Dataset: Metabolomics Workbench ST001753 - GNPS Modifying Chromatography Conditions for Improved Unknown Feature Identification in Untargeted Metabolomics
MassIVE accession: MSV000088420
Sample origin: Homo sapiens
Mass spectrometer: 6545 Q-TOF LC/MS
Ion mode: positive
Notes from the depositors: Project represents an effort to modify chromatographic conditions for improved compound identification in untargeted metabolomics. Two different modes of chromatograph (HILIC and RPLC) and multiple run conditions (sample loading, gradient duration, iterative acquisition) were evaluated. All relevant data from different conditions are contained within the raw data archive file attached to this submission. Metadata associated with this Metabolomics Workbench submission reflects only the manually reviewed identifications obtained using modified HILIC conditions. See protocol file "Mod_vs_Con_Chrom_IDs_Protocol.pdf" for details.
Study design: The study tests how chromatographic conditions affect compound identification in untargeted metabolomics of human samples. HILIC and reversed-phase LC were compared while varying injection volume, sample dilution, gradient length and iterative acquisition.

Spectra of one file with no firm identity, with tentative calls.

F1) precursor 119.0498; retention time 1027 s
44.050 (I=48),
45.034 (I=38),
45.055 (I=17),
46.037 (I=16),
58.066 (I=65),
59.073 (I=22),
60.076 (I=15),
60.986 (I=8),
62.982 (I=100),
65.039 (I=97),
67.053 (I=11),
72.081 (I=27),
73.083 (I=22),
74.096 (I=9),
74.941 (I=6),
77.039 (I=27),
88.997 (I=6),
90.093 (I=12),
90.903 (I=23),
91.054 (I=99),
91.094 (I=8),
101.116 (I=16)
Composition C8H7O+; not identified further. Some main peaks are unassigned, so the spectrum may be mixed.

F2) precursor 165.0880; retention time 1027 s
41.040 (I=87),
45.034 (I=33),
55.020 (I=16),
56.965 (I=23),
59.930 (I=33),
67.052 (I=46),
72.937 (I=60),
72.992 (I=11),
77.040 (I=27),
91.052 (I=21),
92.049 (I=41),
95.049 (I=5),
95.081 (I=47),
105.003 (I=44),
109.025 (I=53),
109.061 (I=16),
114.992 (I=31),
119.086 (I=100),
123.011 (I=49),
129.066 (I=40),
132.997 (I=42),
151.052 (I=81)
Mass differences fit 2 H2O to 129.066, C4H8 to 109.025. Small ions: 45.034 C2H5O+, 41.040 C3H5+. Formula: undetermined. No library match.

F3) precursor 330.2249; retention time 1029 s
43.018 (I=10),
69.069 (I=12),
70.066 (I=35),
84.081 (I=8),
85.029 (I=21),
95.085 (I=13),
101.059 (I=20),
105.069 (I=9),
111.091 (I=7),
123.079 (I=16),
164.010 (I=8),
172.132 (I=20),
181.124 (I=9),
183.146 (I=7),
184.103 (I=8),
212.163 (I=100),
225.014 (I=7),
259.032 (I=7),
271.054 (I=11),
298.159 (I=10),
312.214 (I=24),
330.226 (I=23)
Mass differences fit H2O to 312.214. Small ions: 95.085 C7H11+, 85.029 C4H5O2+, 84.081 C5H10N+, 70.066 C4H8N+, 43.018 C2H3O+. Tentative formulas, best first: C15H33NNaO5+ 0.16. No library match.
